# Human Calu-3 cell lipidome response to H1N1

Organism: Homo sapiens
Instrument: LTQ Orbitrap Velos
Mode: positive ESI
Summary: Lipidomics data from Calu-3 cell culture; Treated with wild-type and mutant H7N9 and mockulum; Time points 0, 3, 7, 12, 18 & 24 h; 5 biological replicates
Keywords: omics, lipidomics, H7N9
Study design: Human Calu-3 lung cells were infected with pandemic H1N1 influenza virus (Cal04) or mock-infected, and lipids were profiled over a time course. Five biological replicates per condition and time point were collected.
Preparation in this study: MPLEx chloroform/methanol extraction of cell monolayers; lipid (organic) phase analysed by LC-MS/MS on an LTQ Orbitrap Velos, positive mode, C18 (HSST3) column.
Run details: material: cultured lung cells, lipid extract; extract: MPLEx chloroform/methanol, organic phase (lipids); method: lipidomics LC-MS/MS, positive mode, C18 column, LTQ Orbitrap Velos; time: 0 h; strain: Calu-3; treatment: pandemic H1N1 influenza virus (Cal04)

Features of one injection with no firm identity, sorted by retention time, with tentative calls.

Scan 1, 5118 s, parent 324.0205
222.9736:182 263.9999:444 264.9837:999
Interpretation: Tentative formulas, best first: C10H14NO7S2+ 0.28. Neutral losses: C2H4O2 to 263.9999.

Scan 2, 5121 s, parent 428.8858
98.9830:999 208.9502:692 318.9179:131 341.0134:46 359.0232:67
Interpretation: Likely inorganic or metal-containing ion.

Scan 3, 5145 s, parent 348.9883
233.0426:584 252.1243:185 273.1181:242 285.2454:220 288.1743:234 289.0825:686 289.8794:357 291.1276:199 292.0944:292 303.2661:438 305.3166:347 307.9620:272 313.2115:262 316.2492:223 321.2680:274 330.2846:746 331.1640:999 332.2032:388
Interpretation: Likely inorganic or metal-containing ion. This scan alone may not settle the call.

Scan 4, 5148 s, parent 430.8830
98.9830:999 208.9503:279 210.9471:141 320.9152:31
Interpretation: Likely inorganic or metal-containing ion.

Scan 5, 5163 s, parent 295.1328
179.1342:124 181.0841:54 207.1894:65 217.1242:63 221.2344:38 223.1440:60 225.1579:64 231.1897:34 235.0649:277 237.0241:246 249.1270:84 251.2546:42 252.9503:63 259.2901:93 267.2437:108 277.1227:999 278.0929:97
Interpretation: Ion formula probably C19H19O3+.
Peak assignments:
- 249.1270 = C18H17O+ (CH2O2 lost)
- 277.1227 = C19H17O2+ (H2O lost)
Possible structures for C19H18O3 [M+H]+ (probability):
- 1,2-Didehydrocryptotanshinone, CC1COC2=C1C(=O)C(=O)c1c2ccc2c1C=CCC2(C)C 0.14
- not listed 0.86

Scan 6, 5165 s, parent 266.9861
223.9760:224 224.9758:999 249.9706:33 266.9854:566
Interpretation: Likely inorganic or metal-containing ion.

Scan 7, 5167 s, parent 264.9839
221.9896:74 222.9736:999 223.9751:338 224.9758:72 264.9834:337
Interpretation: Likely inorganic or metal-containing ion.

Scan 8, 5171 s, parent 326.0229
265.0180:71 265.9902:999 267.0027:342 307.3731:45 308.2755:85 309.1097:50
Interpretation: Likely inorganic or metal-containing ion. This scan alone may not settle the call.

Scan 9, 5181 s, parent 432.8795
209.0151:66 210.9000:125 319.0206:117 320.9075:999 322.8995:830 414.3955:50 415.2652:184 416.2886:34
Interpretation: Likely inorganic or metal-containing ion.

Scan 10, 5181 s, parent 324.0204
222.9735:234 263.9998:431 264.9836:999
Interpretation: Tentative formulas, best first: C10H14NO7S2+ 0.29. Neutral losses: C2H4O2 to 263.9998.

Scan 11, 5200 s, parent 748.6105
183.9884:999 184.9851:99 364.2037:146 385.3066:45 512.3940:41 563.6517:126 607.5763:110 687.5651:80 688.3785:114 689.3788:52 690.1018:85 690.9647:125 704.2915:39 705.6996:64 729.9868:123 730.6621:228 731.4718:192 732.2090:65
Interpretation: Ion formula probably C45H82NO7+. This scan alone may not settle the call.
Peak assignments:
- 364.2037 = C24H28O3+•
- 512.3940 = C29H54NO6+

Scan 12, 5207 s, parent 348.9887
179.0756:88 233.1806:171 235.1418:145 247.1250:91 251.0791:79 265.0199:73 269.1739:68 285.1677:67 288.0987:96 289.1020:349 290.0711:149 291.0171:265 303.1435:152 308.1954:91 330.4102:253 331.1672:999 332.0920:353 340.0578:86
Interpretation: Likely inorganic or metal-containing ion. This scan alone may not settle the call.

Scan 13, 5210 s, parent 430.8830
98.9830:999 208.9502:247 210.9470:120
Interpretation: Likely inorganic or metal-containing ion.

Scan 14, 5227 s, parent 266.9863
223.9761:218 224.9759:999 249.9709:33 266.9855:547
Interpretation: Likely inorganic or metal-containing ion.

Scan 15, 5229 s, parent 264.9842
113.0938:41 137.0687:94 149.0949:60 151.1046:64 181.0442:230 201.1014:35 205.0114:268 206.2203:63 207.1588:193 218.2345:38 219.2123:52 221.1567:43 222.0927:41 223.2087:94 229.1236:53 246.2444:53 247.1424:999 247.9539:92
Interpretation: Likely inorganic or metal-containing ion. This scan alone may not settle the call.

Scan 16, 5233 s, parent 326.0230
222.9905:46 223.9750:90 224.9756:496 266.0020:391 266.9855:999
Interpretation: Likely inorganic or metal-containing ion.

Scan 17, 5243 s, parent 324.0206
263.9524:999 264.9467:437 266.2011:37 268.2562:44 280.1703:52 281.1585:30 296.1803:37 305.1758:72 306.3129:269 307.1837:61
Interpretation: Tentative formulas, best first: C13H11ClN3O3S+ 0.18. Neutral losses: C3H9N to 264.9467.

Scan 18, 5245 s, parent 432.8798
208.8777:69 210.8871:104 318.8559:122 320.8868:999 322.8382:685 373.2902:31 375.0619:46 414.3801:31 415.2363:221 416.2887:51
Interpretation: Likely inorganic or metal-containing ion.

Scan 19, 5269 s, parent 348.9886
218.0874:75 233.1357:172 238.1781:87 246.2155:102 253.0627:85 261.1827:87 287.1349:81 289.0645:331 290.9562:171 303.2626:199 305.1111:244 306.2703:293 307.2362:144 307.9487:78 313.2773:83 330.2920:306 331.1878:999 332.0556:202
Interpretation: Likely inorganic or metal-containing ion. This scan alone may not settle the call.

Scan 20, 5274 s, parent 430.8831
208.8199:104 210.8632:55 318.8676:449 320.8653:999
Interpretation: Likely inorganic or metal-containing ion. This scan alone may not settle the call.

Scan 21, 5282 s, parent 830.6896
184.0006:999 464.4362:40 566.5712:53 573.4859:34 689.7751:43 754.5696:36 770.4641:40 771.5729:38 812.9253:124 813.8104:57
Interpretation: Ion formula probably C51H92NO7+. This scan alone may not settle the call.
Peak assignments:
- 184.0006 = C7H4O6+•

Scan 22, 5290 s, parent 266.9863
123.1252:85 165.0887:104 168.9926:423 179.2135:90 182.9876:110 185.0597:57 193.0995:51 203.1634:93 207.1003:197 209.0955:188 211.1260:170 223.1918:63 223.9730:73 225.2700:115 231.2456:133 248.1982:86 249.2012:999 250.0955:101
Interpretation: Likely inorganic or metal-containing ion. This scan alone may not settle the call.

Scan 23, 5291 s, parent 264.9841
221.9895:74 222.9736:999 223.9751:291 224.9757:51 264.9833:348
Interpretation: Likely inorganic or metal-containing ion.

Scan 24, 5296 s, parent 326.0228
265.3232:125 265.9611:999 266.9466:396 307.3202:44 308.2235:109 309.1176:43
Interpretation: Likely siloxane background ion. This scan alone may not settle the call.

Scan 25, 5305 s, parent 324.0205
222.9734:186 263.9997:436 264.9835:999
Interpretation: Likely inorganic or metal-containing ion. This scan alone may not settle the call.
